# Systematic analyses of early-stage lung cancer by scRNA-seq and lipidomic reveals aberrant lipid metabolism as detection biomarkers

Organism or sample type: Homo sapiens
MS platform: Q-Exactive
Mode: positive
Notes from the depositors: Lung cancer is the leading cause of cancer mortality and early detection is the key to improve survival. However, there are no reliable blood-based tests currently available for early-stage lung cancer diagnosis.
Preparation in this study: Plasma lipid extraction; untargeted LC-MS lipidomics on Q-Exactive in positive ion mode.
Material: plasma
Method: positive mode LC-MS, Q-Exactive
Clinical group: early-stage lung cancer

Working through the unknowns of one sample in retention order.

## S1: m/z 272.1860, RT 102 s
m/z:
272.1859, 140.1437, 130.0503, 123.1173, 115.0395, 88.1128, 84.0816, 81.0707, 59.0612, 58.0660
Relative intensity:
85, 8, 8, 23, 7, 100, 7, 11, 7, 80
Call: C14H26NO4+; most likely C14H25NO4 as [M+H]+. No structure assigned. (p = 0.84).
Possible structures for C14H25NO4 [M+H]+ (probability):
- 28% CC1(C)CC(OC(=O)CCCC(=O)O)CC(C)(C)N1
- 20% COC(=O)CCC(=O)OC1CC(C)(C)NC(C)(C)C1
- 52% other
Peaks:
- 272.1859: precursor
- 140.1437: C9H18N+
- 130.0503: C5H8NO3+
- 123.1173: C9H15+
- 115.0395: C5H7O3+
- 88.1128: C5H14N+
- 84.0816: C5H10N+
- 81.0707: C6H9+
- 58.0660: C3H8N+

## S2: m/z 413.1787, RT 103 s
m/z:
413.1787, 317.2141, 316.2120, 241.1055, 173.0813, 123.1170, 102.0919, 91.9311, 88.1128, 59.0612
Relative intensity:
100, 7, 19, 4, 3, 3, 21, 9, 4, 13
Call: The ion is C18H30NaO9+. This ion alone may not settle the call.

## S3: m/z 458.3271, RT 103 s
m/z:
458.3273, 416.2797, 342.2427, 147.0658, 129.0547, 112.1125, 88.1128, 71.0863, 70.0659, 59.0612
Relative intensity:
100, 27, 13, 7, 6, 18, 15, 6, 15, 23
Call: Neutral losses: C3H6 to 416.2797. Low-mass fragments fit 112.1125 C7H14N+, 88.1128 C5H14N+, 71.0863 C5H11+, 70.0659 C4H8N+, 59.0612 C2H7N2+. Possible markers: 70.0659 (proline immonium).

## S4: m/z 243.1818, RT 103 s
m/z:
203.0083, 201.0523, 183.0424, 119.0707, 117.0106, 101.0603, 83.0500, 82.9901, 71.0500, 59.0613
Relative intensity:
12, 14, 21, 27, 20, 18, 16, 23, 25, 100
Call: Low-mass fragments fit 59.0613 C2H7N2+.

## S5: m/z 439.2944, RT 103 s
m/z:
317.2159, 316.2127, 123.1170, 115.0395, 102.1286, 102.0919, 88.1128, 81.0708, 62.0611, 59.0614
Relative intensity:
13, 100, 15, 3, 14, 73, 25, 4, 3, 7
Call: Low-mass fragments fit 102.1286 C6H16N+, 88.1128 C5H14N+, 59.0614 C2H7N2+.

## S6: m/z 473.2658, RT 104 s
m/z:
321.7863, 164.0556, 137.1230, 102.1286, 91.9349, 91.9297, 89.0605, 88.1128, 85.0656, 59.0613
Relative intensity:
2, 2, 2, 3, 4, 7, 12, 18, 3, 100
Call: Low-mass fragments fit 89.0605 C4H9O2+, 88.1128 C5H14N+, 59.0613 C2H7N2+. Formula candidates: C26H37N2O6+ 0.19.

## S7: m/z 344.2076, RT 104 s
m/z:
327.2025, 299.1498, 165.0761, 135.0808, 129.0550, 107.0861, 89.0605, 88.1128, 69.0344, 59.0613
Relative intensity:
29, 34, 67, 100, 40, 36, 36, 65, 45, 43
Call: Neutral losses: C2H7N to 299.1498. Low-mass fragments fit 107.0861 C8H11+, 89.0605 C4H9O2+, 88.1128 C5H14N+, 59.0613 C2H7N2+. Possible markers: 89.0605 (polyethylene glycol unit). Formula candidates: C17H30NO6+ 0.48.

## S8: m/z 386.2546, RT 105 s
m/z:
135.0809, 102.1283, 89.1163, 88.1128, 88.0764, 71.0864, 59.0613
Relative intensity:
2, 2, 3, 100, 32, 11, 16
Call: Low-mass fragments fit 88.1128 C5H14N+, 88.0764 C4H10NO+, 71.0864 C5H11+, 59.0613 C2H7N2+. Formula candidates: C21H32N5O2+ 0.24.

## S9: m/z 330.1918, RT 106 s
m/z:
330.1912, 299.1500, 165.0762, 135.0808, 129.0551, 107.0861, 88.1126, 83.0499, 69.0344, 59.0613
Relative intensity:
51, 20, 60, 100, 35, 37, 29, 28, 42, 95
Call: Best ion formula, uncertain: C16H28NO6+. (p = 0.50).
Peaks:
- 330.1912: precursor
- 299.1500: C15H23O6+ (loss of CH5N)
- 165.0762: C6H13O5+
- 135.0808: C9H11O+
- 129.0551: C6H9O3+
- 107.0861: C8H11+
- 88.1126: C5H14N+
- 83.0499: C5H7O+
- 69.0344: C4H5O+

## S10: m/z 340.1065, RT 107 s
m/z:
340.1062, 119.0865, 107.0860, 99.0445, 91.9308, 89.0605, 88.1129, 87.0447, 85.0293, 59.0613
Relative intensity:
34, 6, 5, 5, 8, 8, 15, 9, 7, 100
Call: Low-mass fragments fit 119.0865 C9H11+, 107.0860 C8H11+, 89.0605 C4H9O2+, 88.1129 C5H14N+, 87.0447 C4H7O2+, 85.0293 C4H5O2+, 59.0613 C2H7N2+.

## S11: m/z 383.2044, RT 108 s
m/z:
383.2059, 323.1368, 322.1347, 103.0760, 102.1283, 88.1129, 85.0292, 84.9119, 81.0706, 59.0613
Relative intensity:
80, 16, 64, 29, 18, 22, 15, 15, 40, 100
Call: Best ion formula, uncertain: C18H32NaO7+. This scan alone may not settle the call.

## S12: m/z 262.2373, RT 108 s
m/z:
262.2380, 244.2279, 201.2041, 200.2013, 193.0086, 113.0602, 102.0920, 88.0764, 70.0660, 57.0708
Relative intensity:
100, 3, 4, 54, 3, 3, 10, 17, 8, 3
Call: [M+H]+ of C14H31NO3; best candidate, uncertain: 2-[2-(2-hydroxyethoxy)ethyl-octylamino]ethanol, CCCCCCCCN(CCO)CCOCCO. (p = 0.69).
Possible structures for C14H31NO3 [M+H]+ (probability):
- 69% 2-[2-(2-hydroxyethoxy)ethyl-octylamino]ethanol, CCCCCCCCN(CCO)CCOCCO
- 31% other
Peaks:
- 262.2380: precursor
- 244.2279: C14H30NO2+ (loss of H2O)
- 200.2013: C12H26NO+ (loss of C2H6O2)
- 113.0602: C6H9O2+
- 102.0920: C5H12NO+
- 88.0764: C4H10NO+
- 70.0660: C4H8N+
- 57.0708: C4H9+

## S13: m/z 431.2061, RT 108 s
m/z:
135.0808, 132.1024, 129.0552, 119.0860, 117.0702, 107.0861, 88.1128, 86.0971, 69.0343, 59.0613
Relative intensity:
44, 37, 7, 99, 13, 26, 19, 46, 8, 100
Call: Low-mass fragments fit 119.0860 C9H11+, 107.0861 C8H11+, 88.1128 C5H14N+, 86.0971 C5H12N+, 59.0613 C2H7N2+. Possible markers: 86.0971 (leucine or isoleucine immonium).

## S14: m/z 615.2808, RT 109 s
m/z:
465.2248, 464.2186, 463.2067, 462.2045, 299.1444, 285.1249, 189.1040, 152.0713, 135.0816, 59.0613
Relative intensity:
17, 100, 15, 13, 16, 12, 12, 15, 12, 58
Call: Low-mass fragments fit 59.0613 C2H7N2+.

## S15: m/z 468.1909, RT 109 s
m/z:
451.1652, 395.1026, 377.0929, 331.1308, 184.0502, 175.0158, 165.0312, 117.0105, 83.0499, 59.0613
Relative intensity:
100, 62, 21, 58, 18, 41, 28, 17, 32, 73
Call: Neutral losses: NH3 to 451.1652. Low-mass fragments fit 59.0613 C2H7N2+. Formula candidates: C20H30N5O6S+ 0.22; C23H27ClN7O2+ 0.15.

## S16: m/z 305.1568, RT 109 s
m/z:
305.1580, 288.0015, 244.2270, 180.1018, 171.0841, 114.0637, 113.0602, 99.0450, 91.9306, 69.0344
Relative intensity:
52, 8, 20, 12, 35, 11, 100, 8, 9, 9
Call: Likely Hexaethylene glycol, OCCOCCOCCOCCOCCOCCO (C12H26O7, [M+Na]+). Class: Organooxygen compounds. This ion alone may not settle the call. (p = 0.72).
Peaks:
- 305.1580: precursor
- 113.0602: C6H9O2+
- 99.0450: C5H7O2+
- 69.0344: C4H5O+

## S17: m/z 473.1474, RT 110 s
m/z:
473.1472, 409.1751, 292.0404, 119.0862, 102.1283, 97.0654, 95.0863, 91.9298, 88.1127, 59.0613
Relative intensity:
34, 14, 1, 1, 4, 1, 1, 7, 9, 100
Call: Low-mass fragments fit 88.1127 C5H14N+, 59.0613 C2H7N2+.

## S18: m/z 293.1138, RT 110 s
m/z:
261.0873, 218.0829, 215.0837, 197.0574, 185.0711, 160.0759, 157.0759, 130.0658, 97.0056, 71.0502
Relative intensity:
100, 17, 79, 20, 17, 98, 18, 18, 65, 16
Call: Probably not a sample metabolite as such: calcium adduct ion, CaC11H22N2O3Na+. (p = 0.67)

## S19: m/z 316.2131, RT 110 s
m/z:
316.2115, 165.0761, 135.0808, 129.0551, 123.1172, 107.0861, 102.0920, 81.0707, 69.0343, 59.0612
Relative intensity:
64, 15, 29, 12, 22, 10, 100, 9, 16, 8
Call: Best ion formula, uncertain: C16H30NO5+. (p = 0.59).
Possible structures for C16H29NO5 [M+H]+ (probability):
- 26% COC(=O)CCC(=O)OCCN1C(C)(C)CC(O)CC1(C)C
- 74% other
Peaks:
- 316.2115: precursor
- 165.0761: C6H13O5+
- 135.0808: C9H11O+
- 129.0551: C6H9O3+
- 123.1172: C9H15+
- 107.0861: C8H11+
- 102.0920: C5H12NO+
- 81.0707: C6H9+
- 69.0343: C4H5O+

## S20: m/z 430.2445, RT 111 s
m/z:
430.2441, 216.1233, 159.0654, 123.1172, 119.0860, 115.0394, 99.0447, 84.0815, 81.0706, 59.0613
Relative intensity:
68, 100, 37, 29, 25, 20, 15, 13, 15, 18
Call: Likely COC(=O)CCC(=O)OCCN1C(C)(C)CC(OC(=O)CCC(=O)OC)CC1(C)C (C21H35NO8, [M+H]+). (p = 0.76).
Possible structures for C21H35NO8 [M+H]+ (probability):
- 76% COC(=O)CCC(=O)OCCN1C(C)(C)CC(OC(=O)CCC(=O)OC)CC1(C)C
- 24% other
Peaks:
- 430.2441: precursor
- 216.1233: C10H18NO4+
- 159.0654: C7H11O4+ from *CCOC(=O)CCC(=O)OC
- 123.1172: C9H15+
- 119.0860: C9H11+
- 115.0394: C5H7O3+ from *C(=O)CCC(=O)OC
- 99.0447: C5H7O2+
- 84.0815: C5H10N+ tetrahydropyridinium (piperidine type)
- 81.0706: C6H9+

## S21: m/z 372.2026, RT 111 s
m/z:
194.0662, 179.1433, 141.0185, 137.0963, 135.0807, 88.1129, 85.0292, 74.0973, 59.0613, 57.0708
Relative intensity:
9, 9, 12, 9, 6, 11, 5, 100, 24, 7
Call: The ion is C18H30NO7+. This scan alone may not settle the call. (p = 0.91).
Peaks:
- 194.0662: C6H12NO6+
- 179.1433: C12H19O+
- 141.0185: C6H5O4+
- 137.0963: C9H13O+
- 135.0807: C9H11O+
- 85.0292: C4H5O2+
- 57.0708: C4H9+

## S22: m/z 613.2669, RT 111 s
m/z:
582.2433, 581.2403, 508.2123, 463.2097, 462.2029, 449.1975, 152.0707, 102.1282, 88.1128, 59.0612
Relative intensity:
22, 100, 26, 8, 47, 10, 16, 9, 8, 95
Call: C34H37N4O7+; most likely C34H36N4O7 as [M+H]+. No structure assigned. (p = 0.84).
Peaks:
- 581.2403: C33H33N4O6+ (loss of CH4O)
- 152.0707: C8H10NO2+
- 102.1282: C6H16N+
- 88.1128: C5H14N+
- 59.0612: C2H7N2+

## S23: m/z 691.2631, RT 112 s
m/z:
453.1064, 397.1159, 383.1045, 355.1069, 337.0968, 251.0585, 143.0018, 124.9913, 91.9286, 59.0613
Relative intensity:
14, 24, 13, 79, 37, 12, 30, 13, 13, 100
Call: Low-mass fragments fit 59.0613 C2H7N2+.

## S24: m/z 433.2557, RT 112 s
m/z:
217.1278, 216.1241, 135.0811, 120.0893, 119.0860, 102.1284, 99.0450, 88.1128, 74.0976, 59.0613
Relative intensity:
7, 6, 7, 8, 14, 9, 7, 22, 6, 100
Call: Low-mass fragments fit 119.0860 C9H11+, 102.1284 C6H16N+, 88.1128 C5H14N+, 74.0976 C4H12N+, 59.0613 C2H7N2+. Formula candidates: C20H37N2O8+ 0.16.

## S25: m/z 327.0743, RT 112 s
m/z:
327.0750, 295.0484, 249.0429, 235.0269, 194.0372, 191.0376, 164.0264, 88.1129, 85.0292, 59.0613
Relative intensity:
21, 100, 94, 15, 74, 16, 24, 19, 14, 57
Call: C14H16ClN2O5+; most likely C14H15ClN2O5 as [M+H]+. No structure assigned. This scan alone may not settle the call. (p = 0.84).
Peaks:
- 327.0750: precursor
- 295.0484: C13H12ClN2O4+ (loss of CH4O)
- 249.0429: C12H10ClN2O2+ (loss of C2H6O3)
- 235.0269: C11H8ClN2O2+ (loss of C3H8O3)
- 194.0372: C10H9ClNO+
- 191.0376: C10H8ClN2+
- 164.0264: C9H7ClN+
- 85.0292: C4H5O2+
- 59.0613: C2H7N2+

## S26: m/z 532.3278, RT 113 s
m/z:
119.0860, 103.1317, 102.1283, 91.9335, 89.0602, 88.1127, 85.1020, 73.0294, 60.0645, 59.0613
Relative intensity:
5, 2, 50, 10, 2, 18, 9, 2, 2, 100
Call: Low-mass fragments fit 119.0860 C9H11+, 102.1283 C6H16N+, 88.1127 C5H14N+, 85.1020 C6H13+, 59.0613 C2H7N2+.

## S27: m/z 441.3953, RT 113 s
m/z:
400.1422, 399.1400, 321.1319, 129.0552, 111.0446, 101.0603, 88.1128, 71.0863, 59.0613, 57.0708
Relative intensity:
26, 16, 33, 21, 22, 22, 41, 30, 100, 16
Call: C27H53O4+; most likely C27H52O4 as [M+H]+. No structure assigned. Much of the strong signal is not assigned to this ion.

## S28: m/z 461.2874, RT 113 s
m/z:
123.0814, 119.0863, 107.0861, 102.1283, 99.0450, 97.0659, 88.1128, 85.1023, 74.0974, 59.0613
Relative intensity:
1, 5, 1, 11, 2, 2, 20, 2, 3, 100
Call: Low-mass fragments fit 102.1283 C6H16N+, 88.1128 C5H14N+, 59.0613 C2H7N2+. Formula candidates: C22H41N2O8+ 0.13.

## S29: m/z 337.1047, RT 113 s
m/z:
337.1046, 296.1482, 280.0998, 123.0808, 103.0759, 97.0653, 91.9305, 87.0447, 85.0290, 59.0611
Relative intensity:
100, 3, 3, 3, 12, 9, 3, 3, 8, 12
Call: Best ion formula, uncertain: C15H22KO6+. This ion alone may not settle the call. (p = 0.78).
Peaks:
- 337.1046: precursor
- 123.0808: C8H11O+
- 103.0759: C5H11O2+
- 97.0653: C6H9O+
- 87.0447: C4H7O2+
- 85.0290: C4H5O2+

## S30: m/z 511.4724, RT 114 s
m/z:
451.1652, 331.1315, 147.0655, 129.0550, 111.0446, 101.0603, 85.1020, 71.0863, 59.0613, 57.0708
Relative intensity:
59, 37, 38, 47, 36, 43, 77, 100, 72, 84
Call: Best ion formula, uncertain: C32H63O4+. (p = 0.72).
Peaks:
- 147.0655: C6H11O4+
- 129.0550: C6H9O3+
- 111.0446: C6H7O2+
- 101.0603: C5H9O2+
- 85.1020: C6H13+
- 71.0863: C5H11+
- 57.0708: C4H9+

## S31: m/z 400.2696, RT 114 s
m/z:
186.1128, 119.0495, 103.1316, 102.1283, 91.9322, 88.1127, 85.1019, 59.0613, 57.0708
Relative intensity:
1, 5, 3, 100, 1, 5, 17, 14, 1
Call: Low-mass fragments fit 102.1283 C6H16N+, 85.1019 C6H13+, 59.0613 C2H7N2+.

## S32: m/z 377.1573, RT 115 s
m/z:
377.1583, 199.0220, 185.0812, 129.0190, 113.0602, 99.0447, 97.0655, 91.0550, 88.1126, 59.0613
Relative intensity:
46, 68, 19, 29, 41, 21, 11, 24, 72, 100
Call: C18H26NaO7+; most likely C18H26O7 as [M+Na]+. No structure assigned. This ion alone may not settle the call. (p = 0.88).
Peaks:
- 377.1583: precursor
- 199.0220: C6H8NaO6+
- 185.0812: C9H13O4+
- 129.0190: C5H5O4+
- 113.0602: C6H9O2+
- 99.0447: C5H7O2+
- 97.0655: C6H9O+
- 91.0550: C7H7+

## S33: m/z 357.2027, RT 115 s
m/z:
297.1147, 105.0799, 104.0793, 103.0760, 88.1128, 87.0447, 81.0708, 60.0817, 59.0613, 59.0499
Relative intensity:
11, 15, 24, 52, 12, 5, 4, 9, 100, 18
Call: Best ion formula, uncertain: C17H29N2O6+. This ion alone may not settle the call. (p = 0.55).
Peaks:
- 103.0760: C5H11O2+
- 88.1128: C5H14N+
- 87.0447: C4H7O2+
- 60.0817: C3H10N+
- 59.0613: C2H7N2+
- 59.0499: C3H7O+

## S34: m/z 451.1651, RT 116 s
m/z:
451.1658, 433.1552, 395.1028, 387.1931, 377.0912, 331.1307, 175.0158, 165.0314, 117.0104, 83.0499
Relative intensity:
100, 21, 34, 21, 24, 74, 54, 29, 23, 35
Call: Best ion formula, uncertain: C19H33O8P2+. (p = 0.61).
Peaks:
- 451.1658: precursor
- 433.1552: C19H31O7P2+ (loss of H2O)
- 395.1028: C15H25O8P2+ (loss of C4H8)
- 377.0912: C15H23O7P2+ (loss of C4H10O)
- 175.0158: C6H8O4P+
- 165.0314: C5H10O4P+
- 83.0499: C5H7O+
